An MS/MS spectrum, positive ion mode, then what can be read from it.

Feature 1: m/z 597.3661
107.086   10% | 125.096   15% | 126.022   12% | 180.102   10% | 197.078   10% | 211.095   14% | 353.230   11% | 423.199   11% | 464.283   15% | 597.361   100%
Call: By mass alone: 107.086 C8H11+. tR 3.4 min.

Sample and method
Organism: Homo sapiens
Instrument: Q Exactive
Sample metadata: material: feces; method: C18 reverse phase, positive ESI, Q Exactive; time: day 4; extract: ethanol-water (9:1)
